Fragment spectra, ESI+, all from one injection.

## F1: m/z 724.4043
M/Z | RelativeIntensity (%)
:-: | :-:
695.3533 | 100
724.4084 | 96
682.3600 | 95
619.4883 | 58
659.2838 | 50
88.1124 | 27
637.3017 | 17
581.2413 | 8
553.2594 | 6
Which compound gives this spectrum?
Mass differences fit C3H6 to 682.3600. By mass alone: 88.1124 C5H14N+. Retention time: 2.9 min.

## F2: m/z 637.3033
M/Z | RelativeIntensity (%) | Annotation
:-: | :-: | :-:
637.3032 | 100 | C33H51O8P2+ (precursor)
581.2418 | 58 | C29H43O8P2+ (loss of C4H8)
525.1799 | 15 | C25H35O8P2+
393.0858 | 4 | C15H23O8P2+
337.0236 | 4 | 
469.1165 | 3 | C21H27O8P2+
Which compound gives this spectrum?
Ion formula probably C33H51O8P2+. Another ion of the same compound would help confirm this. (p = 0.76). Retention time: 2.6 min.

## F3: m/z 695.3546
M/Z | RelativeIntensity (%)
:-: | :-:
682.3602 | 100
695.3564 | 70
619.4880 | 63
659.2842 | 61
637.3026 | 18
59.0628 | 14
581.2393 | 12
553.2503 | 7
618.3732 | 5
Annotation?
Ion formula probably C35H57N2O8P2+. Another ion of the same compound would help confirm this. Much of the strong signal is not assigned to this ion. Retention time: 2.9 min.

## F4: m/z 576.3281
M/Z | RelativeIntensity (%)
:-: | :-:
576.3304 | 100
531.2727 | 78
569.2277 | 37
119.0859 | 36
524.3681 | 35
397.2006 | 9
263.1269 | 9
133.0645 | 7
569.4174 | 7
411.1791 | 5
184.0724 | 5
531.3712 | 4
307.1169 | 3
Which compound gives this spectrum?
Mass differences fit C2H7N to 531.2727. By mass alone: 119.0859 C9H11+. Retention time: 2.3 min.

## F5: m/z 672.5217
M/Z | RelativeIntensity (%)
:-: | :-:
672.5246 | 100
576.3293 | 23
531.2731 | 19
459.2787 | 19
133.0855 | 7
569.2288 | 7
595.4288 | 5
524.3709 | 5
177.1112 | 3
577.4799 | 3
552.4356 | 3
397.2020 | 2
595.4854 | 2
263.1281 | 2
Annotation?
Ion formula probably C34H74NO11+. This scan alone may not settle the call. Retention time: 2.3 min.

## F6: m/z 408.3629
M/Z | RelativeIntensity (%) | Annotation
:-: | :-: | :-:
195.1223 | 100 | C8H19O5+
133.0868 | 68 | 
391.3345 | 43 | 
149.0213 | 41 | 
391.2856 | 22 | 
57.0721 | 17 | 
89.0590 | 14 | 
Best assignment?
Tentatively 2-[2-[2-(2-tetradecoxyethoxy)ethoxy]ethoxy]ethanol, CCCCCCCCCCCCCCOCCOCCOCCOCCO or a related isomer (C22H46O5, [M+NH4]+). (p = 0.60). Retention time: 2.8 min.
Candidates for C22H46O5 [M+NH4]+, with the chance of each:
- 2-[2-[2-(2-tetradecoxyethoxy)ethoxy]ethoxy]ethanol, CCCCCCCCCCCCCCOCCOCCOCCOCCO, p=0.60
- none of these, p=0.40

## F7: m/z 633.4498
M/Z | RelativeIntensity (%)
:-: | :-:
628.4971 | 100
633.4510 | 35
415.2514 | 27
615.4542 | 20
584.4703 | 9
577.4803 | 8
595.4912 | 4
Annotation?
Composition C32H66NaO10+; not identified further. Another ion of the same compound would help confirm this. Much of the strong signal is not assigned to this ion. Retention time: 2.3 min.

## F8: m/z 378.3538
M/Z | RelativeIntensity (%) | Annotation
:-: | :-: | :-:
151.0956 | 100 | C6H15O4+
333.3012 | 19 | C19H41O4+ (loss of C2H7N)
350.3251 | 13 | 
301.2068 | 9 | 
133.0880 | 6 | 
Identity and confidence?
C21H48NO4+; most likely C21H44O4 as [M+NH4]+. No structure assigned. (p = 0.72). Retention time: 2.3 min.
Candidates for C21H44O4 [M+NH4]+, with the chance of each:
- 2-[2-(2-pentadecoxyethoxy)ethoxy]ethanol, CCCCCCCCCCCCCCCOCCOCCOCCO, p=0.42
- none of these, p=0.58

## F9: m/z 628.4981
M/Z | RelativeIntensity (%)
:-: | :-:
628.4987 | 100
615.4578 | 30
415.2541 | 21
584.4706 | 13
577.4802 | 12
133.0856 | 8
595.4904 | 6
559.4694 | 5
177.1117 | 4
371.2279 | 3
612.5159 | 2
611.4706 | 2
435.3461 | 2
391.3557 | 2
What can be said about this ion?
C32H70NO10+; most likely C32H66O10 as [M+NH4]+. No structure assigned. Retention time: 2.3 min.

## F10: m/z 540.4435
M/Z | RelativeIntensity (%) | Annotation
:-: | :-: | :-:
540.4466 | 100 | C28H62NO8+ (precursor)
327.2015 | 42 | C14H31O8+
523.4219 | 11 | C28H59O8+ (loss of NH3)
133.0854 | 11 | 
177.1119 | 5 | 
505.4230 | 4 | 
89.0610 | 2 | 
Best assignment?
C28H62NO8+; most likely C28H58O8 as [M+NH4]+. No structure assigned. (p = 0.87). Retention time: 2.5 min.
Candidates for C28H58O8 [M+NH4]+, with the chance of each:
- CCCCCCCCCCCCCCOCCOCCOCCOCCOCCOCCOCCO, p=0.26
- CCCCCCCCCCCCC(C)OCCOCCOCCOCCOCCOCCOCCO (in silico), p=0.06
- none of these, p=0.68

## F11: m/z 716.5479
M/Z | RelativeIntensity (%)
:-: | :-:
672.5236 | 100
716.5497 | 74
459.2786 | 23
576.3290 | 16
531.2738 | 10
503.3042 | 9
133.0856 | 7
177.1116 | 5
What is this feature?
Ion formula probably C36H78NO12+. Retention time: 2.3 min.

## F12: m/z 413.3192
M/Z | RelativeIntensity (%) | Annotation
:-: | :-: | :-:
195.1215 | 100 | C8H19O5+
391.3409 | 45 | 
408.3675 | 22 | 
149.0224 | 9 | 
133.0853 | 8 | 
177.1135 | 7 | 
Annotation?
C22H46NaO5+; most likely C22H46O5 as [M+Na]+. No structure assigned. Another ion of the same compound would help confirm this. (p = 0.88). Retention time: 2.7 min.

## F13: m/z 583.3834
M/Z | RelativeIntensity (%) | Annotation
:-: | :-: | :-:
219.1748 | 100 | C15H23O+
583.3857 | 57 | C33H51N4O5+ (precursor)
525.3740 | 12 | 
540.4469 | 5 | 
Identity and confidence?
Ion formula probably C33H51N4O5+. (p = 0.57). Retention time: 2.6 min.
Candidates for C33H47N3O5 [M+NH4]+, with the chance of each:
- CC(C)(C)c1cc(Cn2c(=O)[nH]c(=O)n(Cc3cc(C(C)(C)C)c(O)c(C(C)(C)C)c3)c2=O)cc(C(C)(C)C)c1O, p=0.46
- none of these, p=0.54

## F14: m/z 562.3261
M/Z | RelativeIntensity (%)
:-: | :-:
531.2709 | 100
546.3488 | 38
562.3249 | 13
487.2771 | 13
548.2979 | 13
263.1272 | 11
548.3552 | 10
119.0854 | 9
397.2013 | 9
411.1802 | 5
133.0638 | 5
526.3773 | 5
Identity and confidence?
Ion formula probably C26H54KNO7P+. Another ion of the same compound would help confirm this. Retention time: 2.3 min.

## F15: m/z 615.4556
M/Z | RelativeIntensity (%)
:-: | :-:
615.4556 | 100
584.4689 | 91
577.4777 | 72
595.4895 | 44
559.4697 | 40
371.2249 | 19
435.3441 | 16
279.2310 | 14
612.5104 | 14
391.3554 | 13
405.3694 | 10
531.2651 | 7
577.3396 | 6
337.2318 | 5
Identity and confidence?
Ion formula probably C36H64NaO6+. Much of the strong signal is not assigned to this ion. Retention time: 2.3 min.

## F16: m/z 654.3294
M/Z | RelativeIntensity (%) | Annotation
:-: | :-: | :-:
637.3020 | 100 | C33H51O8P2+ (loss of NH3)
581.2403 | 79 | C29H43O8P2+ (loss of C4H11N)
654.3286 | 30 | C33H54NO8P2+ (precursor)
525.1794 | 23 | C25H35O8P2+
393.0863 | 6 | C15H23O8P2+
638.9519 | 6 | 
337.0239 | 5 | 
What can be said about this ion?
[M+NH4]+ of C33H50O8P2; best candidate, uncertain: CC(C)(C)c1ccc(OP2(=O)OCC3(CO2)COP(=O)(Oc2ccc(C(C)(C)C)cc2C(C)(C)C)OC3)c(C(C)(C)C)c1. (p = 0.63). Retention time: 2.8 min.
Candidates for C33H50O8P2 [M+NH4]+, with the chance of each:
- CC(C)(C)c1ccc(OP2(=O)OCC3(CO2)COP(=O)(Oc2ccc(C(C)(C)C)cc2C(C)(C)C)OC3)c(C(C)(C)C)c1, p=0.63
- none of these, p=0.37

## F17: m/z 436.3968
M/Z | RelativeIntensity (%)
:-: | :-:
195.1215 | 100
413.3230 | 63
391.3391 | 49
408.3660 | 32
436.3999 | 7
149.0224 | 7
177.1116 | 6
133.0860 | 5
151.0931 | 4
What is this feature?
Mass differences fit C2H4 to 408.3660, C2H7N to 391.3391. Retention time: 2.7 min.

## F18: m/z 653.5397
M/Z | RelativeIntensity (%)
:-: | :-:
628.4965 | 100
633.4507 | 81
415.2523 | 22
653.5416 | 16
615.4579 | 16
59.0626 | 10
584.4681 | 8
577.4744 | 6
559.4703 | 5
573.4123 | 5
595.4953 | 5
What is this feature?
Ion formula probably C38H73N2O6+. Another ion of the same compound would help confirm this. Much of the strong signal is not assigned to this ion. Retention time: 2.3 min.

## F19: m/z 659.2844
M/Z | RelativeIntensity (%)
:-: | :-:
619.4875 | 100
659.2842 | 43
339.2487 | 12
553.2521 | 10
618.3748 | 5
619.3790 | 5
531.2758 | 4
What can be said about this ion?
Ion formula probably C33H50NaO8P2+. Another ion of the same compound would help confirm this. Much of the strong signal is not assigned to this ion. Retention time: 2.9 min.

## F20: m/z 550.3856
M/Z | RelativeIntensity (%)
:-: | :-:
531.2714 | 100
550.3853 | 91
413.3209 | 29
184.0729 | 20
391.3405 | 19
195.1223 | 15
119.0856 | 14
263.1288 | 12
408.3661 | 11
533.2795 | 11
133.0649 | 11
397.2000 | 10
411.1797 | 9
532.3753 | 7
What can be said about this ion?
Ion formula probably C28H57NO7P+. Retention time: 2.7 min.

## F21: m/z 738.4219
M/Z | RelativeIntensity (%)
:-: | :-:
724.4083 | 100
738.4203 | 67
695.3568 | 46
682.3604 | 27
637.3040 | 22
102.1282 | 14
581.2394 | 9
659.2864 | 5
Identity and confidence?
Mass differences fit C4H8 to 682.3604. By mass alone: 102.1282 C6H16N+. Retention time: 2.7 min.

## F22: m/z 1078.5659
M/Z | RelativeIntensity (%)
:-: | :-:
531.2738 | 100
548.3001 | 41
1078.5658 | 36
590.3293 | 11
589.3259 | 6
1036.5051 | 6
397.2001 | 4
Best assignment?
Ion formula probably C66H80NO12+. Another ion of the same compound would help confirm this. Much of the strong signal is not assigned to this ion. Retention time: 2.2 min.

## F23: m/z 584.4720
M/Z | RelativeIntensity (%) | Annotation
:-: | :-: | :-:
584.4717 | 100 | C30H66NO9+ (precursor)
371.2260 | 31 | C16H35O9+
531.2725 | 19 | 
133.0856 | 10 | C6H13O3+
577.3317 | 8 | 
546.3508 | 6 | 
177.1116 | 5 | C8H17O4+
562.3253 | 5 | 
532.2772 | 4 | 
577.4798 | 4 | 
567.4464 | 4 | C30H63O9+ (loss of NH3)
89.0604 | 3 | C4H9O2+
548.2993 | 2 | 
487.2778 | 2 | 
Annotation?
Tentatively CCCCCCCCCCCCCCOCCOCCOCCOCCOCCOCCOCCOCCO or a related isomer (C30H62O9, [M+NH4]+). (p = 0.68). Retention time: 2.3 min.
Candidates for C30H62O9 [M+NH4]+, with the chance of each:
- CCCCCCCCCCCCCCOCCOCCOCCOCCOCCOCCOCCOCCO, p=0.68
- none of these, p=0.32

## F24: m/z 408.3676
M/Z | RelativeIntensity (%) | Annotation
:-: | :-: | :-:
195.1224 | 100 | C8H19O5+
391.3386 | 36 | C22H47O5+ (loss of NH3)
133.0855 | 28 | 
408.3672 | 22 | C22H50NO5+ (precursor)
149.0228 | 22 | 
89.0604 | 12 | 
177.1118 | 6 | 
151.0963 | 5 | C6H15O4+
What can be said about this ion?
Tentatively 2-[2-[2-(2-tetradecoxyethoxy)ethoxy]ethoxy]ethanol, CCCCCCCCCCCCCCOCCOCCOCCOCCO or a related isomer (C22H46O5, [M+NH4]+). (p = 0.50). Retention time: 2.7 min.
Candidates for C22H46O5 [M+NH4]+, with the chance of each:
- 2-[2-[2-(2-tetradecoxyethoxy)ethoxy]ethoxy]ethanol, CCCCCCCCCCCCCCOCCOCCOCCOCCO, p=0.50
- none of these, p=0.50

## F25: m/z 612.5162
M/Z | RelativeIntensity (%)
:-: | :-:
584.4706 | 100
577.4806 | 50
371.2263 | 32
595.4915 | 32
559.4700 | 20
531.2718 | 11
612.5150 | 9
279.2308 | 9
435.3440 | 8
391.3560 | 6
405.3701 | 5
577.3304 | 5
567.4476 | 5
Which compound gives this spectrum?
C36H70NO6+; most likely C36H66O6 as [M+NH4]+. No structure assigned. Much of the strong signal is not assigned to this ion. Retention time: 2.3 min.

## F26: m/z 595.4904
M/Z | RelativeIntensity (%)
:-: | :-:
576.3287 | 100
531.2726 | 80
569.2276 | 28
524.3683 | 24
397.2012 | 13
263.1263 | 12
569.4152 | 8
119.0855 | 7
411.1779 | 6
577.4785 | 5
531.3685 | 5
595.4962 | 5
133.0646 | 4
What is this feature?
Ion formula probably C36H67O6+. Another ion of the same compound would help confirm this. Much of the strong signal is not assigned to this ion. Retention time: 2.3 min.

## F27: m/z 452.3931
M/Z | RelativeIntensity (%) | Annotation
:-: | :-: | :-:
239.1497 | 100 | C10H23O6+
133.0856 | 66 | 
452.3923 | 65 | C24H54NO6+ (precursor)
435.3787 | 16 | 
347.2964 | 16 | 
89.0610 | 15 | 
435.3592 | 12 | 
177.1160 | 11 | 
151.0960 | 11 | C6H15O4+
195.1194 | 7 | 
435.3967 | 6 | 
What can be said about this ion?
C24H54NO6+; most likely C24H50O6 as [M+NH4]+. No structure assigned. (p = 0.72). Retention time: 2.8 min.
Candidates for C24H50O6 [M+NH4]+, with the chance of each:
- CCCCCCCCCCCCCCOCCOCCOCCOCCOCCO, p=0.30
- CCCCCCCCCCCCC(C)OCCOCCOCCOCCOCCO (in silico), p=0.05
- none of these, p=0.65

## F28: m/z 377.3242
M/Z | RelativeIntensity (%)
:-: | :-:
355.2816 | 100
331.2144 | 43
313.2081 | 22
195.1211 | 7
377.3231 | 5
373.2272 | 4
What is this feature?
Composition C21H45O5+; not identified further. Another ion of the same compound would help confirm this. Much of the strong signal is not assigned to this ion. Retention time: 2.2 min.

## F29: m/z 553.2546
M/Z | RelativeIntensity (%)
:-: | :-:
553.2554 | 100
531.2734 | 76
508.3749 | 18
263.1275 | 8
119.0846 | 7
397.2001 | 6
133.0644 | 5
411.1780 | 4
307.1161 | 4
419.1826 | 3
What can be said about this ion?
Ion formula probably C33H38NaO6+. Another ion of the same compound would help confirm this. Retention time: 2.8 min.

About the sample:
Run type: pooled QC
Study: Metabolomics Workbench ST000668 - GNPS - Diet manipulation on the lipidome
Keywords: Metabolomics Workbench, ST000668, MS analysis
